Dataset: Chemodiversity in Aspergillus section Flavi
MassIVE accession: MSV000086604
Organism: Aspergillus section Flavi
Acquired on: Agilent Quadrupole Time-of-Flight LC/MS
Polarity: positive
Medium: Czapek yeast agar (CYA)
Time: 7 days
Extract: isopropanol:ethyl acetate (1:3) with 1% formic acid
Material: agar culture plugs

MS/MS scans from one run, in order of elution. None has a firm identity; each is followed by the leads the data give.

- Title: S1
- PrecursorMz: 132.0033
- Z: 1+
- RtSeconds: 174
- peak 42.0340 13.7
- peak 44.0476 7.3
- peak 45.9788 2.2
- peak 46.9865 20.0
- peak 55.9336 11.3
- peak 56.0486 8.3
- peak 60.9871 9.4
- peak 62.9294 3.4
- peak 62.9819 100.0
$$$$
Likely inorganic or metal-containing ion. Estimated probability 0.80.

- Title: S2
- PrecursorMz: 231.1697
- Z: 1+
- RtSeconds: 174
- peak 55.0537 12.9 (C4H7+)
- peak 72.0807 100.0 (C4H10N+)
- peak 97.0628 4.8
- peak 132.1027 4.7
- peak 148.9992 8.4
- peak 180.9733 10.1
- peak 213.1099 6.3
- peak 213.1292 4.0
- peak 225.8659 4.9
- peak 231.1689 10.2 (precursor)
$$$$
Tentatively Valylleucine, CC(C)CC(NC(=O)C(N)C(C)C)C(=O)O or a related isomer (C11H22N2O3, [M+H]+). Class: Carboxylic acids and derivatives. This scan alone may not settle the call. Estimated probability 0.56.
Ranked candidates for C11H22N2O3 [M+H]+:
Valylleucine, CC(C)CC(NC(=O)C(N)C(C)C)C(=O)O 0.56
ValylIsoleucine, CCC(C)C(NC(=O)C(N)C(C)C)C(=O)O 0.04
none of these 0.40

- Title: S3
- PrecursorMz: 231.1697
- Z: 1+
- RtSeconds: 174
- peak 40.9694 11.5
- peak 44.0491 8.6 (C2H6N+)
- peak 55.0531 13.4 (C4H7+)
- peak 56.9622 4.5
- peak 72.0807 100.0 (C4H10N+)
- peak 86.0953 5.9 (C5H12N+)
- peak 111.0777 4.7
- peak 140.8721 6.5
- peak 150.9647 4.2
- peak 202.8536 2.1
$$$$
Ion C11H23N2O3+, likely [M+H]+ of C11H22N2O3; structure open. Class: Carboxylic acids and derivatives. This scan alone may not settle the call. Estimated probability 0.93.
Ranked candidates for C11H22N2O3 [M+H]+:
Valylleucine, CC(C)CC(NC(=O)C(N)C(C)C)C(=O)O 0.07
ValylIsoleucine, CCC(C)C(NC(=O)C(N)C(C)C)C(=O)O 0.04
none of these 0.89

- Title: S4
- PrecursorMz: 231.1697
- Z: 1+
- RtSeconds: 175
- peak 40.9696 8.3
- peak 44.0492 7.8 (C2H6N+)
- peak 55.0539 100.0 (C4H7+)
- peak 56.0490 9.9 (C3H6N+)
- peak 57.0569 18.0
- peak 72.0807 63.3 (C4H10N+)
- peak 84.9591 6.1
- peak 85.0278 12.8 (C4H5O2+)
$$$$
Tentatively Valylleucine, CC(C)CC(NC(=O)C(N)C(C)C)C(=O)O or a related isomer (C11H22N2O3, [M+H]+). Class: Carboxylic acids and derivatives. Estimated probability 0.58.
Ranked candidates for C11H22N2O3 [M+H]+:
Valylleucine, CC(C)CC(NC(=O)C(N)C(C)C)C(=O)O 0.58
ValylIsoleucine, CCC(C)C(NC(=O)C(N)C(C)C)C(=O)O 0.04
none of these 0.38

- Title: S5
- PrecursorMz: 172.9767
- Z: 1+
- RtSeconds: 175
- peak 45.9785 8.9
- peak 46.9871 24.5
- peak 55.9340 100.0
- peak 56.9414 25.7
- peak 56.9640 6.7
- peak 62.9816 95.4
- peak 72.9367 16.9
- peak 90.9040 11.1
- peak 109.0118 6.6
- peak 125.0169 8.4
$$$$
Likely inorganic or metal-containing ion. Estimated probability 0.80.

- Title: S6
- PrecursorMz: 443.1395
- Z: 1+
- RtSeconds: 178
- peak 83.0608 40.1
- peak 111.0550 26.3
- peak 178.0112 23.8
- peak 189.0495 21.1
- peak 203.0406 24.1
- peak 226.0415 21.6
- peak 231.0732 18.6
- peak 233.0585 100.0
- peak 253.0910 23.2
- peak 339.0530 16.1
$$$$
Low-mass fragments fit 111.0550 C5H7N2O+, 83.0608 C4H7N2+. Candidate ion formulas, none certain: C17H23N4O10+, score 0.21. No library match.

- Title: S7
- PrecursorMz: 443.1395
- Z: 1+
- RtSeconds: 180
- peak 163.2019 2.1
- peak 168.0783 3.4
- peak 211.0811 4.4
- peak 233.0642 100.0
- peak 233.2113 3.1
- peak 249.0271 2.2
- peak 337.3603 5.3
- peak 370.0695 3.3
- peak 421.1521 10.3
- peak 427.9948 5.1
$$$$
Candidate ion formulas, none certain: C17H23N4O10+, score 0.11. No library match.

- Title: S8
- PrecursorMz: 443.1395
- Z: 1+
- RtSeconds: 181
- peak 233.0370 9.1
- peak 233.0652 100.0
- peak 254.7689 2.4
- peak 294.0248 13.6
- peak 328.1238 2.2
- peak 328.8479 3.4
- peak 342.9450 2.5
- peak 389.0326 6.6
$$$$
Tentatively 1,3,7-trimethyluric acid, Cn1c(=O)c2c(nc(O)n2C)n(C)c1=O (C8H10N4O3, [2M+Na]+). This ion alone may not settle the call. Estimated probability 0.52.

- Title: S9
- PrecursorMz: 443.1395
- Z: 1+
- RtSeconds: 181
- peak 56.0513 17.7
- peak 86.0949 100.0
- peak 203.0412 71.7
- peak 203.0705 3.1
- peak 208.0149 82.2
- peak 233.0633 90.3 (C8H10N4NaO3+)
- peak 275.0475 83.1
- peak 277.0053 42.2 (C7H4N5NaO6+•)
- peak 358.1070 37.4
$$$$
The ion is C16H20N8NaO6+. This ion alone may not settle the call. Estimated probability 0.97.

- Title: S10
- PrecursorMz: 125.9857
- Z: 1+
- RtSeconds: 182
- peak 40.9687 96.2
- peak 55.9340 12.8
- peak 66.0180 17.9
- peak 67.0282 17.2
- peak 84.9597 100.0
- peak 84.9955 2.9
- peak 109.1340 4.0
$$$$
Likely inorganic or metal-containing ion. Estimated probability 0.80.

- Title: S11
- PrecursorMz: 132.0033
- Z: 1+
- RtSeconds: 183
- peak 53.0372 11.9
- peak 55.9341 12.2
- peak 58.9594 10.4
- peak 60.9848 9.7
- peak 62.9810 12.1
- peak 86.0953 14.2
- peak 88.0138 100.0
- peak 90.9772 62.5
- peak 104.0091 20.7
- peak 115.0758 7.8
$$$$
Reads as salt cluster ion (C3H4NO2Na2+). This scan alone may not settle the call. Estimated probability 0.95.

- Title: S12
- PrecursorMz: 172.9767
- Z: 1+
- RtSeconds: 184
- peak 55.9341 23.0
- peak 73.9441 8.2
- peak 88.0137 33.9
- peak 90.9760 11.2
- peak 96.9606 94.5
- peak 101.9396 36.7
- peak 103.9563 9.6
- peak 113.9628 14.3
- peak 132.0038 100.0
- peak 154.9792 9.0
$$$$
Likely inorganic or metal-containing ion. Estimated probability 0.80.

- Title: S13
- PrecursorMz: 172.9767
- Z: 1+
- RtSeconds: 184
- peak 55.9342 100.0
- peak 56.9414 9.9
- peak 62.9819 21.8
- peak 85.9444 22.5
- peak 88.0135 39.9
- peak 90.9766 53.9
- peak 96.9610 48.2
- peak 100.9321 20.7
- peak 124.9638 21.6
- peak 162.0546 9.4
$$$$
Likely inorganic or metal-containing ion. Estimated probability 0.80.

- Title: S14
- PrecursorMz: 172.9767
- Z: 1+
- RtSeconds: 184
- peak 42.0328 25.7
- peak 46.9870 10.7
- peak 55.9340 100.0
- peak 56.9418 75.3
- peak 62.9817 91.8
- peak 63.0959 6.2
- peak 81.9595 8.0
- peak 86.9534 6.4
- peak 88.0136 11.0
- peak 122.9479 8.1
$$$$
Likely inorganic or metal-containing ion. Estimated probability 0.80.

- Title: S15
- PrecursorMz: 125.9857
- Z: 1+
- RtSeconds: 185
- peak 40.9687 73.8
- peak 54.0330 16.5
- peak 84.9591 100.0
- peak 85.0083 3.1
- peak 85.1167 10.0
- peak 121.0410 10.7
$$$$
Likely inorganic or metal-containing ion. This scan alone may not settle the call. Estimated probability 0.78.

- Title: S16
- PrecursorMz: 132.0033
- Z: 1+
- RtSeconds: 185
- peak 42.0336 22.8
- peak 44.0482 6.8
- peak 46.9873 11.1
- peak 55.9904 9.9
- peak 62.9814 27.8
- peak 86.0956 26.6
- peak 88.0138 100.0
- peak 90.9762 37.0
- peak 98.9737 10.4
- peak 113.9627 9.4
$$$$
Reads as salt cluster ion (C3H4NO2Na2+). This scan alone may not settle the call. Estimated probability 0.95.

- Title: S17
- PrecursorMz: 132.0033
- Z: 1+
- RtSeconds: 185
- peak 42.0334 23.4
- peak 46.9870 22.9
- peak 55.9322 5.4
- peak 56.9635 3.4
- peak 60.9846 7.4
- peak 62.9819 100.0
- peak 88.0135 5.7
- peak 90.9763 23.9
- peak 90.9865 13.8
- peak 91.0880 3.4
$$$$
Likely inorganic or metal-containing ion. Estimated probability 0.80.

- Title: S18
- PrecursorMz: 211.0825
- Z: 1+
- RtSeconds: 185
- peak 42.0328 8.0 (C2H4N+)
- peak 69.0442 8.4 (C3H5N2+)
- peak 96.0442 5.6 (C5H6NO+)
- peak 113.0342 18.4 (C4H5N2O2+ loss of C4H6N2O)
- peak 126.0655 18.7 (C5H8N3O+ loss of C3H3NO2)
- peak 142.0614 18.3 (C5H8N3O2+ loss of C3H3NO)
- peak 153.0531 18.6 (C6H7N3O2+•)
- peak 154.0607 14.8 (C6H8N3O2+ loss of C2H3NO)
- peak 183.0878 15.2 (C7H11N4O2+ loss of CO)
- peak 211.0819 100.0 (precursor)
$$$$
Tentatively 1,3,7-trimethyluric acid, Cn1c(=O)c2c(nc(O)n2C)n(C)c1=O (C8H10N4O3, [M+H]+). Class: Imidazopyrimidines. Estimated probability 0.56.
Ranked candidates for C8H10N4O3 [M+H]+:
1,3,7-trimethyluric acid, Cn1c(=O)c2c(nc(O)n2C)n(C)c1=O 0.56
1,3,9-trimethyluric acid, Cn1c(=O)c2[nH]c(=O)n(C)c2n(C)c1=O 0.32
1,7,9-trimethyl-3H-purine-2,6,8-trione, Cn1c(=O)[nH]c2c(c1=O)n(C)c(=O)n2C 0.03
none of these 0.09

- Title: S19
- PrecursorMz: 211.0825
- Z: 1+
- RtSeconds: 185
- peak 41.0382 24.0 (C3H5+)
- peak 42.0331 34.1 (C2H4N+)
- peak 54.0202 18.5
- peak 57.0445 100.0 (C2H5N2+)
- peak 67.0280 21.0 (C3H3N2+)
- peak 68.0374 33.9
- peak 85.0396 21.7 (C3H5N2O+)
- peak 94.0281 22.5 (C5H4NO+)
- peak 97.0382 21.6
- peak 97.0644 20.2 (C6H9O+)
$$$$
Tentatively 1,3,7-trimethyluric acid, Cn1c(=O)c2c(nc(O)n2C)n(C)c1=O (C8H10N4O3, [M+H]+). Estimated probability 0.66.
Ranked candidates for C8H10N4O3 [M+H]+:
1,3,7-trimethyluric acid, Cn1c(=O)c2c(nc(O)n2C)n(C)c1=O 0.66
1,3,9-trimethyluric acid, Cn1c(=O)c2[nH]c(=O)n(C)c2n(C)c1=O 0.09
none of these 0.25

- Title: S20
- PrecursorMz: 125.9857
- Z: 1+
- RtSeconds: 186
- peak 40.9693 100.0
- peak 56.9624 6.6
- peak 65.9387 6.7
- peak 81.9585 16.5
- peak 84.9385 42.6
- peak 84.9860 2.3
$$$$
Likely inorganic or metal-containing ion. This scan alone may not settle the call. Estimated probability 0.78.

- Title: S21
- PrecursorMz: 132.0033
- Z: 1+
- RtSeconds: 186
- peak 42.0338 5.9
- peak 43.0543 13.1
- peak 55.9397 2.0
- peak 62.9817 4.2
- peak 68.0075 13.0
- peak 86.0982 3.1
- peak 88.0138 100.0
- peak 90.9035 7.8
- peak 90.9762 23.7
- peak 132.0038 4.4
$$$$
Reads as salt cluster ion (C3H4NO2Na2+). This scan alone may not settle the call. Estimated probability 0.95.

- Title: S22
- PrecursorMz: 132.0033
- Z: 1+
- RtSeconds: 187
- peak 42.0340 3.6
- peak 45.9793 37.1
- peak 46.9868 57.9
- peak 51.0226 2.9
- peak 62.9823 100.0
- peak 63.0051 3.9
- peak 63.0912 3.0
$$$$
Likely inorganic or metal-containing ion. Estimated probability 0.80.

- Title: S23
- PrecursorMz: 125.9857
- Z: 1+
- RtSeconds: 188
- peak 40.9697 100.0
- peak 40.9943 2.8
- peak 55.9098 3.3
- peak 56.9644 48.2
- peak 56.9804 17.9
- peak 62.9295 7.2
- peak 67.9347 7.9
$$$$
Likely inorganic or metal-containing ion. This scan alone may not settle the call. Estimated probability 0.78.

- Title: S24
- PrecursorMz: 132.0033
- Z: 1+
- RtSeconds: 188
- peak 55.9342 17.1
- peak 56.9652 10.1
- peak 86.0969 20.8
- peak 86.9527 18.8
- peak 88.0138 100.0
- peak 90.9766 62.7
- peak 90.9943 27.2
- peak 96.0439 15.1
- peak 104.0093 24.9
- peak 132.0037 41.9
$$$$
Reads as salt cluster ion (C3H4NO2Na2+). This scan alone may not settle the call. Estimated probability 0.95.

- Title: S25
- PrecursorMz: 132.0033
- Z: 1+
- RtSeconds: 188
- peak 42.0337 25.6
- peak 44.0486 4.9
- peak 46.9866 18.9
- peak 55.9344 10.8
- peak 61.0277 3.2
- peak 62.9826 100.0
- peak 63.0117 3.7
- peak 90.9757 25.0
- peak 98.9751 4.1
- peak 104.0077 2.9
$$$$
Likely inorganic or metal-containing ion. Estimated probability 0.80.

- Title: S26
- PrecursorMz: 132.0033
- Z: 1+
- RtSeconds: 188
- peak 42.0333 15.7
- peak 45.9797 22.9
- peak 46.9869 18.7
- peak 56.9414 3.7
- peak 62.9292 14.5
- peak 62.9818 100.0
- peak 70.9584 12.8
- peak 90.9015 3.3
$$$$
Likely inorganic or metal-containing ion. Estimated probability 0.80.

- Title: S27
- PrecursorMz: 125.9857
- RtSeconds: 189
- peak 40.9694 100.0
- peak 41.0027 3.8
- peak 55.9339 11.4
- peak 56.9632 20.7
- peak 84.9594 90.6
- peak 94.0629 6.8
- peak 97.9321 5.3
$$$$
Likely inorganic or metal-containing ion. Estimated probability 0.80.

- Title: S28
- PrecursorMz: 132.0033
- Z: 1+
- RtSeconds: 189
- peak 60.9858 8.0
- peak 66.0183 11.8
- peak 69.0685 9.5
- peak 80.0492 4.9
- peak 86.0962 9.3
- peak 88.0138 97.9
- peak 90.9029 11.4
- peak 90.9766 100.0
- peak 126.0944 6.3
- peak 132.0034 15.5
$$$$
Reads as salt cluster ion (C3H4NO2Na2+). This scan alone may not settle the call. Estimated probability 0.94.

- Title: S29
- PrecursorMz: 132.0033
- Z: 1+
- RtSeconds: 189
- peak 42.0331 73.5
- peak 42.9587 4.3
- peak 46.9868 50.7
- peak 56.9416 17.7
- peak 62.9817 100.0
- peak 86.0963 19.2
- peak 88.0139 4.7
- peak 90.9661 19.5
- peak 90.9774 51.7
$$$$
Likely inorganic or metal-containing ion. Estimated probability 0.80.

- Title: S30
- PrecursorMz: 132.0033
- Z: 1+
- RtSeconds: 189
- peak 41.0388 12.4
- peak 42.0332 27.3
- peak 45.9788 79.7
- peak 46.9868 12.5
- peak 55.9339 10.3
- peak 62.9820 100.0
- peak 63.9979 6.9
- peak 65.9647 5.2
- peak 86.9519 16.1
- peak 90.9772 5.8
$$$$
Likely inorganic or metal-containing ion. Estimated probability 0.80.

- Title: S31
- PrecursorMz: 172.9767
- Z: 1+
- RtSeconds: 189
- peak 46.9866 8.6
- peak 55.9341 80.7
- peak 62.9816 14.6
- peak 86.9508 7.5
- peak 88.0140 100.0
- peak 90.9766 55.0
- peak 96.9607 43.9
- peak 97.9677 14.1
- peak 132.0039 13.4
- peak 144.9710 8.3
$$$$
Likely inorganic or metal-containing ion. Estimated probability 0.80.

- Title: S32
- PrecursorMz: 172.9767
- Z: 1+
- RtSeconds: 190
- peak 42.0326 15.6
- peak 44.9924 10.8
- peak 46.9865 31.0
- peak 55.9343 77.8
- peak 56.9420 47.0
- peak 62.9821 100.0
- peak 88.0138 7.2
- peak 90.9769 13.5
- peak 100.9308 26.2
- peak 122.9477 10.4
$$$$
Likely inorganic or metal-containing ion. Estimated probability 0.80.

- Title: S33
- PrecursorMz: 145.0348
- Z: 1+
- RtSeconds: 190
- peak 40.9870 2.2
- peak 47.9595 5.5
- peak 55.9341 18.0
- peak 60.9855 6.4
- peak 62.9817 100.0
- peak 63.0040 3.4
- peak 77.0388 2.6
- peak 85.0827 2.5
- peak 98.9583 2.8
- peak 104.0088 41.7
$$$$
Likely inorganic or metal-containing ion. This scan alone may not settle the call. Estimated probability 0.78.

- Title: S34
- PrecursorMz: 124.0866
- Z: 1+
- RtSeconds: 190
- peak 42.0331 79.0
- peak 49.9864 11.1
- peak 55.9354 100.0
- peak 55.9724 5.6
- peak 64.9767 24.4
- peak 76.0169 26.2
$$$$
The ion is C6H10N3+. This scan alone may not settle the call. Much of the strong signal is not assigned to this ion.
